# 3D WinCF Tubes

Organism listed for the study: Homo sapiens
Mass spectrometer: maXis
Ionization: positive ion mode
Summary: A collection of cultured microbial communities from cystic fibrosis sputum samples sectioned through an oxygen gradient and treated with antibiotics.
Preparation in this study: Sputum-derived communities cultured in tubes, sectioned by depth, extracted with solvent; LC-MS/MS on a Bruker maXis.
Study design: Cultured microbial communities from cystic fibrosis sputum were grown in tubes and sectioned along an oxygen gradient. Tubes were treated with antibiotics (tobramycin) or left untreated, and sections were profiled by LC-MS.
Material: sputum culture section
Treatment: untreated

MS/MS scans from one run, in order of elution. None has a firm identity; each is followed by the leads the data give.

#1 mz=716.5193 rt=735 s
119.0840[17] "C9H11+"
123.1175[16] "C9H15+"
133.0807[12]
135.1133[12]
161.1148[14]
161.1400[15]
169.0443[12]
184.0696[27]
184.2297[12]
185.0806[17] "C9H13O4+"
193.1610[13]
195.0082[14]
239.2326[14]
247.2390[13] "C18H31+"
263.2292[13]
267.2688[22] "C18H35O+"
271.2188[14]
277.2097[13]
306.2724[12]
320.2273[13]
327.1295[14]
337.2753[17]
354.0964[12]
369.3528[25] "C27H45+"
458.4000[13] "C30H52NO2+"
459.3094[12]
467.3597[15]
490.1844[13]
510.2881[13]
575.4996[100] "C37H67O4+ (C2H8NO4P lost)"
576.5067[28] "C33H71NO4P+ (C6H4O4 lost)"
577.5186[53] "C37H69O4+ (C2H6NO4P lost)"
577.6290[13]
578.5201[19]
645.5333[19]
659.5152[12]
Annotation: Tentative composition C39H75NO8P+. Likely class: Glycerophospholipids.

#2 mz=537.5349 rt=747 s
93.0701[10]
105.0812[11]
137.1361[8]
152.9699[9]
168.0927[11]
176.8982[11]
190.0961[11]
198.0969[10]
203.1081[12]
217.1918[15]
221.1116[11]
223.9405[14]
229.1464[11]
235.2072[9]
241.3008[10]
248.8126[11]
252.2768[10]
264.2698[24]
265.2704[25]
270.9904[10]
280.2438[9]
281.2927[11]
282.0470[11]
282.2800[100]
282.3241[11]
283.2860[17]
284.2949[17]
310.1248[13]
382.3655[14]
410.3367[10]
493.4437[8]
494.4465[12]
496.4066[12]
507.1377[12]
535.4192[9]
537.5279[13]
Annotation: Tentative composition C34H69N2O2+. This scan alone may not settle the call.

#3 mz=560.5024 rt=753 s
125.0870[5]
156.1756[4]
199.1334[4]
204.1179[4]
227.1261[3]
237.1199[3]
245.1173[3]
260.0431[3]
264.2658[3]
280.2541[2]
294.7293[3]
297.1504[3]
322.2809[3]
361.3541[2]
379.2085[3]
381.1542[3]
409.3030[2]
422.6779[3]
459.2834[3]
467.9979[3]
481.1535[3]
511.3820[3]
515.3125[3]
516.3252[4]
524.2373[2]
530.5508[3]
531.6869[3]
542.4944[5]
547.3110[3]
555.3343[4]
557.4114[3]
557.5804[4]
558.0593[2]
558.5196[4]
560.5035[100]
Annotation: The ion is C34H67NNaO3+. Another ion of the same compound would help confirm this.

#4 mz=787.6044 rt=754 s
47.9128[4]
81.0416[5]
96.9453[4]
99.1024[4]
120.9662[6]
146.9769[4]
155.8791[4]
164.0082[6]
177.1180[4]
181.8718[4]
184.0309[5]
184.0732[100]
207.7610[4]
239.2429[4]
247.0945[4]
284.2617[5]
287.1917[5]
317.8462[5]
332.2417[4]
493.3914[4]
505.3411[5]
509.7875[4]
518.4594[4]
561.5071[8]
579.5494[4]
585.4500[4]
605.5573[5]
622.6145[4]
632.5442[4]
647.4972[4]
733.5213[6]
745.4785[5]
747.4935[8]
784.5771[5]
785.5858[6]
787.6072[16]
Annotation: Tentative composition C44H85NO8P+. What was isolated is the M+1 isotope of that ion.

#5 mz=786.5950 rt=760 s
80.9518[5]
86.0967[6] "C5H12N+"
95.0818[4]
116.8407[5]
124.0835[6]
127.1088[6]
146.0883[6]
146.9805[22]
165.1132[5]
182.9233[5]
184.0724[100]
184.1011[5]
185.0723[6]
186.0852[5]
227.1283[10] "C12H19O4+"
435.3570[5] "C24H52O4P+"
467.2434[5]
483.3595[13] "C28H52O4P+"
505.3634[4] "C27H54O6P+"
533.3495[5]
560.5028[8] "C36H66NO3+"
561.5026[5]
577.5199[7] "C37H69O4+"
578.5247[5] "C33H73NO4P+"
579.5338[7] "C37H71O4+"
599.4879[6]
600.4983[8]
661.5278[5] "C41H74O4P+ (C3H11NO4 lost)"
723.4771[5]
724.4897[6]
747.4938[6]
782.5627[10]
783.5674[11]
783.6107[10]
784.5532[5]
786.6003[14] "C44H85NO8P+ (precursor)"
Annotation: Tentative composition C44H85NO8P+.

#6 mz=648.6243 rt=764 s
94.0277[11] "C5H4NO+"
98.9876[14]
101.0692[10]
149.1320[10] "C11H17+"
213.8535[11]
222.0587[7]
239.0675[7]
242.2840[8] "C16H36N+"
252.2711[10]
253.2737[11]
253.3201[7]
256.9493[8]
264.2694[100] "C18H34N+"
265.2746[10]
266.2665[8]
267.1496[7]
268.2619[7] "C17H34NO+"
270.0360[7]
282.2798[10] "C18H36NO+"
292.2942[10]
307.2334[8]
310.3247[10]
311.2990[7]
335.2375[7]
336.3685[10]
351.3277[7] "C23H43O2+"
366.3705[7] "C24H48NO+"
491.3842[7]
562.4584[11]
582.4283[7]
612.6232[9]
616.8541[7]
630.6193[12] "C42H80NO2+ (H2O lost)"
633.6343[9]
646.3672[9]
646.6270[21]
Annotation: Likely the lipid Cer 42:2;O2 (C42H81NO3, [M+H]+).

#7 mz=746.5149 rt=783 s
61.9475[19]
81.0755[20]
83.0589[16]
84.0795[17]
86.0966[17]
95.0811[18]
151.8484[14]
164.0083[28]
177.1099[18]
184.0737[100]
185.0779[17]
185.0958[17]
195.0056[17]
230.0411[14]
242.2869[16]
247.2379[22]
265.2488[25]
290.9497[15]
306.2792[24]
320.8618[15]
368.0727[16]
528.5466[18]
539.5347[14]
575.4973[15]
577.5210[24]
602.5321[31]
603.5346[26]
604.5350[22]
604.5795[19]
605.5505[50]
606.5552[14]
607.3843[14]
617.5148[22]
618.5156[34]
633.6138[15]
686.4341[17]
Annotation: Tentative composition C43H73NO7P+. Another ion of the same compound would help confirm this.

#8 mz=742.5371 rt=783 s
117.0949[18]
123.1094[15]
127.1160[14]
164.0089[100] "C4H7NO4P+"
184.0727[80]
195.0051[16] "C5H8O6P+"
200.1247[18]
229.1405[14]
251.2424[15]
339.2895[24] "C21H39O3+"
349.2542[17]
351.2268[18] "C17H36O5P+"
576.5071[15]
577.5215[26]
598.4854[26]
598.5660[16]
599.5113[22] "C36H72O4P+ (C5H5NO4 lost)"
599.5206[32]
600.5016[21]
601.5186[39] "C39H69O4+ (C2H8NO4P lost)"
602.5223[18]
603.5266[57]
604.5496[28]
605.5457[29] "C39H73O4+ (C2H4NO4P lost)"
617.5097[45] "C39H69O5+ (C2H8NO3P lost)"
618.5075[28] "C38H68NO5+ (C3H9O3P lost)"
641.5142[17]
674.6039[42]
674.7610[14]
675.6154[23]
685.4273[26]
685.5076[14]
695.4560[16]
698.5756[15]
739.5050[24]
740.5291[20]
Annotation: Tentative composition C41H77NO8P+.
